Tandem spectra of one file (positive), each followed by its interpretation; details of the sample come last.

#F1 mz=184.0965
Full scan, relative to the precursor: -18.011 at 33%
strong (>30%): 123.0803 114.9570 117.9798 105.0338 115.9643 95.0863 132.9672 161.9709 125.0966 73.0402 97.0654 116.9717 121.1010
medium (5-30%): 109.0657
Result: Ion formula C9H14NO3+; adduct and structure open. Observed at 472 s. Energy setting: 30.

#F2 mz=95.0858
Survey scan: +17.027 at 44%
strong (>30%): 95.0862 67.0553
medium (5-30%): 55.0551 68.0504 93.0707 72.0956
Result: Precursor loses C2H4 to 67.0553. Fragments with one fitting formula: 93.0707 C7H9+. Formula: undetermined. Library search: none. Observed at 481 s. Energy setting: 30.

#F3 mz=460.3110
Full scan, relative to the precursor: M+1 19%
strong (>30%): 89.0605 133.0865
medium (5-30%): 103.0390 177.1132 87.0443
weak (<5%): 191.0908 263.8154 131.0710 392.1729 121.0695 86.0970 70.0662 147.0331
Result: [M+NH4]+ of C20H42O10; best candidate, uncertain: PEG-10EO, CCOCCOCCOCCOCCOCCOCCOCCOCCOCCO. Class: Organooxygen compounds. (p = 0.52). Observed at 473 s. Energy setting: 30.
Peak formulas, by exact mass: 87.0443: C4H7O2+ | 89.0605: C4H9O2+ | 103.0390: C4H7O3+ | 133.0865: C6H13O3+ | 177.1132: C8H17O4+
Candidates for C20H42O10 [M+NH4]+, with the chance of each: PEG-10EO, CCOCCOCCOCCOCCOCCOCCOCCOCCOCCO 0.52 | not listed 0.48

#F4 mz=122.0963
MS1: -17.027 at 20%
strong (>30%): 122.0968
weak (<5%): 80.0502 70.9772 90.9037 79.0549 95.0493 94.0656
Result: Ion formula C8H12N+; adduct and structure open. Observed at 480 s. Energy setting: 30.

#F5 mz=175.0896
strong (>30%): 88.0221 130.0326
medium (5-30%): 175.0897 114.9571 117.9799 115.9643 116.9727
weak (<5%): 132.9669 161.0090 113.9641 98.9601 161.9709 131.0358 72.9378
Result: Likely formula C7H14N2OS ([M+H]+, ion C7H15N2OS+). (p = 0.89). Observed at 483 s. Energy setting: 30.
Peak formulas, by exact mass: 88.0221: C3H6NS+ (C4H9NO lost) | 130.0326: C5H8NOS+ (C2H7N lost) | 175.0897: C7H15N2OS+ precursor
Candidates for C7H14N2OS [M+H]+, with the chance of each: N,N-dimethylmorpholine-4-carbothioamide, CN(C)C(=S)N1CCOCC1 0.37 | not listed 0.63

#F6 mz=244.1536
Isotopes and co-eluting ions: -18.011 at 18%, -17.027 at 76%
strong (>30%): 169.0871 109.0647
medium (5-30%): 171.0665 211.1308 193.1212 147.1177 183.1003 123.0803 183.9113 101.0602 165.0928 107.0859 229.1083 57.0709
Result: Likely formula C12H18O4 ([M+NH4]+, ion C12H22NO4+). (p = 0.84). Observed at 478 s. Energy setting: 30.
Peak formulas, by exact mass: 57.0709: C4H9+ | 101.0602: C5H9O2+ | 107.0859: C8H11+ | 109.0647: C7H9O+ | 123.0803: C8H11O+ | 147.1177: C11H15+ (CH7NO4 lost) | 169.0871: C9H13O3+ (C3H9NO lost) | 171.0665: C8H11O4+ (C4H11N lost)

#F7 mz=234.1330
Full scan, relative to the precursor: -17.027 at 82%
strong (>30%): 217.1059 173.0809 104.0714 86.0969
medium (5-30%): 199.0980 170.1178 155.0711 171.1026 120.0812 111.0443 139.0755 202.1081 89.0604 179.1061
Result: Ion formula C10H20NO5+; adduct and structure open. (p = 1.00). Observed at 478 s. Energy setting: 30.
Peak formulas, by exact mass: 89.0604: C4H9O2+ | 111.0443: C6H7O2+ | 139.0755: C8H11O2+ (C2H9NO3 lost) | 155.0711: C8H11O3+ (C2H9NO2 lost) | 170.1178: C9H16NO2+ (CH2O2 + H2O lost) | 171.1026: C9H15O3+ (CH5NO2 lost) | 173.0809: C8H13O4+ (C2H7NO lost) | 199.0980: C10H15O4+ (H2O + NH3 lost) | 202.1081: C9H16NO4+ (CH4O lost)

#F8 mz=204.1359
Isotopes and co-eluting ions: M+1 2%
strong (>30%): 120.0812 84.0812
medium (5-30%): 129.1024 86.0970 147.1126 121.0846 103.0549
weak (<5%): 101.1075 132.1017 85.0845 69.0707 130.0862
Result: Reads as multiply charged ion. Another ion of the same compound would help confirm this. (p = 0.90). Observed at 477 s. Energy setting: 30.

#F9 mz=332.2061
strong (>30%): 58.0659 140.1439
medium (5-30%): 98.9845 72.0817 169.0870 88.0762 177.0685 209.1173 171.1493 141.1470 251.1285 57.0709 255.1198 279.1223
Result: Tentative composition C16H30NO6+. A better scan would help confirm this. (p = 0.83) The spectrum may be mixed. Observed at 476 s. Energy setting: 30.
Peak formulas, by exact mass: 57.0709: C4H9+ | 169.0870: C9H13O3+ | 251.1285: C14H19O4+ (C2H11NO2 lost)

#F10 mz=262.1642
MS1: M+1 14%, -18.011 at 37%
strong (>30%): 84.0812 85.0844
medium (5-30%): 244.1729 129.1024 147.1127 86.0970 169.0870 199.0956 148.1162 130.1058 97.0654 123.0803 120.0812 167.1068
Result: Tentative composition C12H24NO5+. (p = 0.51). Observed at 479 s. Energy setting: 30.
Peak formulas, by exact mass: 84.0812: C5H10N+ | 86.0970: C5H12N+ | 97.0654: C6H9O+ | 120.0812: C8H10N+ | 123.0803: C8H11O+ | 167.1068: C10H15O2+ (C2H9NO3 lost) | 169.0870: C9H13O3+ (C3H11NO2 lost)

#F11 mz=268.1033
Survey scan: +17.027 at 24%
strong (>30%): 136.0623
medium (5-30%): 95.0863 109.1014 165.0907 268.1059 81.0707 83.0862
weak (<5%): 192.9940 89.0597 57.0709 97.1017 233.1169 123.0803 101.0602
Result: [M+H]+ of C10H13N5O4; probably Adenosine, Nc1ncnc2c1ncn2C1OC(CO)C(O)C1O or a near isomer. Class: Purine nucleosides. (p = 0.77). Observed at 471 s. Energy setting: 30.
Peak formulas, by exact mass: 81.0707: C6H9+ | 83.0862: C6H11+ | 95.0863: C7H11+ | 136.0623: C5H6N5+ | 268.1059: C10H14N5O4+ precursor
Candidates for C10H13N5O4 [M+H]+, with the chance of each: Adenosine, Nc1ncnc2c1ncn2C1OC(CO)C(O)C1O 0.39 | not listed 0.61

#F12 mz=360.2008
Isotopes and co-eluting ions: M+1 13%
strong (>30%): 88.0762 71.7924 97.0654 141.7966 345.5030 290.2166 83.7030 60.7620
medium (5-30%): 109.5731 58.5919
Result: Tentative composition C17H30NO7+. A better scan would help confirm this. Much of the strong signal is not assigned to this ion. Observed at 483 s. Energy setting: 30.

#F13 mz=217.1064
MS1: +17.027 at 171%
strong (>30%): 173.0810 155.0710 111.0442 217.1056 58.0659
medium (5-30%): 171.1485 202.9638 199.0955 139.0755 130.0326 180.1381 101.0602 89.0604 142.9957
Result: Fragments with one fitting formula: 155.0710 C8H11O3+, 111.0442 C6H7O2+, 101.0602 C5H9O2+, 89.0604 C4H9O2+, 58.0659 C3H8N+. Formula: undetermined. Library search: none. Observed at 476 s. Energy setting: 30.

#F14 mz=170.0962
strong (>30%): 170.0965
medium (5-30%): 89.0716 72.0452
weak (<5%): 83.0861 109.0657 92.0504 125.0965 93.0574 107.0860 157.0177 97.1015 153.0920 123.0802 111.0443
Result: Ion formula C12H12N+; adduct and structure open. Observed at 482 s. Energy setting: 30.

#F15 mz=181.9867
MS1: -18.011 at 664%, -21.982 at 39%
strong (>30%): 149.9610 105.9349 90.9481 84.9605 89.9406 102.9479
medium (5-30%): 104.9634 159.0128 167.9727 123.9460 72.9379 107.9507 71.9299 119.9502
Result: Reads as inorganic or metal-containing ion. (p = 0.80). Observed at 470 s. Energy setting: 30.

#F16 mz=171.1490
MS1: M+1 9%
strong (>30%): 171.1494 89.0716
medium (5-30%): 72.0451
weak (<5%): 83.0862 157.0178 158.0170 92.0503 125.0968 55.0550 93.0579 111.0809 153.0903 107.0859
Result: [M+H]+ of C9H18N2O; best candidate, uncertain: 3-Cyclohexyl-1,1-dimethylurea, CN(C)C(=O)NC1CCCCC1. (p = 0.65). Observed at 482 s. Energy setting: 30.
Peak formulas, by exact mass: 72.0451: C3H6NO+ (C6H13N lost) | 83.0862: C6H11+ (C3H8N2O lost) | 89.0716: C3H9N2O+ (C6H10 lost) | 171.1494: C9H19N2O+ precursor
Candidates for C9H18N2O [M+H]+, with the chance of each: 3-Cyclohexyl-1,1-dimethylurea, CN(C)C(=O)NC1CCCCC1 0.65 | not listed 0.35

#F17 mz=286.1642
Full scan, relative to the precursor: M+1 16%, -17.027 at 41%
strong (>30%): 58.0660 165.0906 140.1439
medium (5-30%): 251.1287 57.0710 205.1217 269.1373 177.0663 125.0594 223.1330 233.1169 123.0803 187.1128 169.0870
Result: Tentative composition C14H24NO5+. (p = 0.51). Observed at 475 s. Energy setting: 30.
Peak formulas, by exact mass: 57.0710: C4H9+ | 58.0660: C3H8N+ | 123.0803: C8H11O+ | 125.0594: C7H9O2+ | 140.1439: C9H18N+ | 165.0906: C10H13O2+ | 169.0870: C9H13O3+ | 187.1128: C13H15O+ (CH9NO4 lost) | 223.1330: C13H19O3+ (CH5NO2 lost) | 251.1287: C14H19O4+ (H2O + NH3 lost)

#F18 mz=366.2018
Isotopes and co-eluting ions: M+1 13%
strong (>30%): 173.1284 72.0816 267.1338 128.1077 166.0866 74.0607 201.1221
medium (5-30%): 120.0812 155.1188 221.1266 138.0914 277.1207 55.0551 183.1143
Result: Tentatively Val-Thr-Phe, CC(C)C(N)C(=O)NC(C(=O)NC(Cc1ccccc1)C(=O)O)C(C)O or a related isomer (C18H27N3O5, [M+H]+). Class: Polypeptides. (p = 0.57). Observed at 471 s. Energy setting: 30.
Peak formulas, by exact mass: 55.0551: C4H7+ | 72.0816: C4H10N+ | 74.0607: C3H8NO+ | 120.0812: C8H10N+ | 128.1077: C7H14NO+ | 138.0914: C8H12NO+ | 155.1188: C8H15N2O+ | 166.0866: C9H12NO2+ | 173.1284: C8H17N2O2+ | 183.1143: C9H15N2O2+ | 267.1338: C13H19N2O4+ (C5H9NO lost)
Candidates for C18H27N3O5 [M+H]+, with the chance of each: Val-Thr-Phe, CC(C)C(N)C(=O)NC(C(=O)NC(Cc1ccccc1)C(=O)O)C(C)O 0.57 | Thr-Val-Phe, CC(C)C(NC(=O)C(N)C(C)O)C(=O)NC(Cc1ccccc1)C(=O)O 0.07 | not listed 0.36

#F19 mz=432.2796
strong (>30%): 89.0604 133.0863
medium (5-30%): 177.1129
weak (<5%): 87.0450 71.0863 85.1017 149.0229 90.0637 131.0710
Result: [M+NH4]+ of C18H38O10, probably Nonaethylene glycol, OCCOCCOCCOCCOCCOCCOCCOCCOCCO. (p = 0.87). Observed at 471 s. Energy setting: 30.
Peak formulas, by exact mass: 87.0450: C4H7O2+ | 89.0604: C4H9O2+ | 133.0863: C6H13O3+ | 177.1129: C8H17O4+
Candidates for C18H38O10 [M+NH4]+, with the chance of each: Nonaethylene glycol, OCCOCCOCCOCCOCCOCCOCCOCCOCCO 0.87 | not listed 0.13

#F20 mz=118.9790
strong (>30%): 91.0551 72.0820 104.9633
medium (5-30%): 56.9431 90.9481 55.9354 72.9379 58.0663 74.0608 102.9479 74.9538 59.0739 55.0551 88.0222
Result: Reads as inorganic or metal-containing ion. A better scan would help confirm this. (p = 0.78). Observed at 475 s. Energy setting: 30.

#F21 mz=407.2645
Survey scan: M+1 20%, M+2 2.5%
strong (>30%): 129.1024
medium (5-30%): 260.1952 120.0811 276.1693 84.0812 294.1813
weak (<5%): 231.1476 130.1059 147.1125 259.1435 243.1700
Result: Likely formula C21H34N4O4 ([M+H]+, ion C21H35N4O4+). (p = 0.91). Observed at 475 s. Energy setting: 30.
Peak formulas, by exact mass: 84.0812: C5H10N+ | 120.0811: C8H10N+ | 129.1024: C6H13N2O+ | 294.1813: C15H24N3O3+
Candidates for C21H34N4O4 [M+H]+, with the chance of each: Lys-Leu-Phe, CC(C)CC(NC(=O)C(N)CCCCN)C(=O)NC(Cc1ccccc1)C(=O)O 0.17 | Lys-Ile-Phe, CCC(C)C(NC(=O)C(N)CCCCN)C(=O)NC(Cc1ccccc1)C(=O)O 0.12 | Leu-Lys-Phe, CC(C)CC(N)C(=O)NC(CCCCN)C(=O)NC(Cc1ccccc1)C(=O)O 0.05 | not listed 0.66

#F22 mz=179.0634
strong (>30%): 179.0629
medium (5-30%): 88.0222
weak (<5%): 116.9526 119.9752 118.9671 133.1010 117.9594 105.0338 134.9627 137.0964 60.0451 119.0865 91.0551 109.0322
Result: Reads as inorganic or metal-containing ion. A better scan would help confirm this. (p = 0.78). Observed at 481 s. Energy setting: 30.

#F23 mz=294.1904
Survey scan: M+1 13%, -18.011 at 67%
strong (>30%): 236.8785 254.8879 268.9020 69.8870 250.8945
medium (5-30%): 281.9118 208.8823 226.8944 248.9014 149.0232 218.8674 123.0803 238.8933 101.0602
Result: Reads as inorganic or metal-containing ion. (p = 0.80). Observed at 473 s. Energy setting: 30.

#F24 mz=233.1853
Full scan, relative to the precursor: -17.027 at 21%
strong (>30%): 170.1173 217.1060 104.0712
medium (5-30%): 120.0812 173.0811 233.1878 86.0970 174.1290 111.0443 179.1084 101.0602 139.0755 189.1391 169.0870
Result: Tentative composition C11H25N2O3+. (p = 0.65). Observed at 480 s. Energy setting: 30.
Peak formulas, by exact mass: 86.0970: C5H12N+ | 101.0602: C5H9O2+ | 104.0712: C4H10NO2+ | 111.0443: C6H7O2+ | 120.0812: C8H10N+ | 170.1173: C9H16NO2+ (C2H9NO lost) | 233.1878: C11H25N2O3+ precursor

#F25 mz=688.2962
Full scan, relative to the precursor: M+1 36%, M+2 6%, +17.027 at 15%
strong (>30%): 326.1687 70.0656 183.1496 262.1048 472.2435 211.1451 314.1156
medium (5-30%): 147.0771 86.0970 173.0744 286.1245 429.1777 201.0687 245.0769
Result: Tentative composition C28H46N7O11S+. (p = 0.51). Observed at 483 s. Energy setting: 30.
Peak formulas, by exact mass: 70.0656: C4H8N+ | 86.0970: C5H12N+ | 147.0771: C5H11N2O3+ | 173.0744: C7H13N2OS+ | 183.1496: C10H19N2O+ | 201.0687: C6H11N5OS+• | 211.1451: C11H19N2O2+ | 245.0769: C9H13N2O6+

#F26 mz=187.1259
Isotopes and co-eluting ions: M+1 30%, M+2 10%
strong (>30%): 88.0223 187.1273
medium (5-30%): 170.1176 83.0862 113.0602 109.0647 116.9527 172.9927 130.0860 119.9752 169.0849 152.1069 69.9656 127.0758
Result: Fragments with one fitting formula: 83.0862 C6H11+. Formula: undetermined. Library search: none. Observed at 478 s. Energy setting: 30.

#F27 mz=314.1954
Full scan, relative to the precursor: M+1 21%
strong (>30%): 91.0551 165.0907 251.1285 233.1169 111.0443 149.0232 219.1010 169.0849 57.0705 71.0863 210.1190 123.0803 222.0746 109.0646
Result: Tentative composition C16H28NO5+. A better scan would help confirm this. (p = 0.82). Observed at 475 s. Energy setting: 30.
Peak formulas, by exact mass: 57.0705: C4H9+ | 71.0863: C5H11+ | 91.0551: C7H7+ | 109.0646: C7H9O+ | 111.0443: C6H7O2+ | 123.0803: C8H11O+ | 149.0232: C8H5O3+ | 165.0907: C10H13O2+ | 251.1285: C14H19O4+ (C2H9NO lost)
Candidates for C16H24O5 [M+NH4]+, with the chance of each: c1cc2cc(c1)COCCOCCOCCOCCOC2 0.10 | COC(CC1OC1C(O)C(C)OCc1ccccc1)OC 0.03 | not listed 0.87

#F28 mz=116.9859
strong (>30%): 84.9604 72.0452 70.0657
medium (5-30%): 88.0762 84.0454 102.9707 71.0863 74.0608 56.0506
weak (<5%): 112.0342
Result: Precursor loses CH4O to 84.9604. Formula: undetermined. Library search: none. Observed at 483 s. Energy setting: 30.

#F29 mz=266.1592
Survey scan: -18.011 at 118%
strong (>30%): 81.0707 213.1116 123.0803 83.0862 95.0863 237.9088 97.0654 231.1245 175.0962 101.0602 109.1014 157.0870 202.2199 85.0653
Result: A weak lead: MG 8:1;O2, C11H20O6, [M+NH4]+. (p = 0.65). Observed at 483 s. Energy setting: 30.
Peak formulas, by exact mass: 81.0707: C6H9+ | 83.0862: C6H11+ | 85.0653: C5H9O+ | 95.0863: C7H11+ | 97.0654: C6H9O+ | 101.0602: C5H9O2+ | 109.1014: C8H13+ | 123.0803: C8H11O+ | 157.0870: C8H13O3+ | 175.0962: C8H15O4+ (C3H9NO2 lost)

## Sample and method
Organism: Homo sapiens
Mass spectrometer: Agilent 6545 QTOF
Preparation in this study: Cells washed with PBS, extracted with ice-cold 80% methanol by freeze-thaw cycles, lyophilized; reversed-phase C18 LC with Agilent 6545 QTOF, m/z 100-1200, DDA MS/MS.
Sample metadata: material: breast cancer cells; strain: MDA-MB-231; genotype: control (empty vector); extract: 80% methanol; chromatography: Reversed phase; Agilent InfityLab Poroshell 120 SB-C18 (100 x 2.1mm, 2.7um)
Dataset: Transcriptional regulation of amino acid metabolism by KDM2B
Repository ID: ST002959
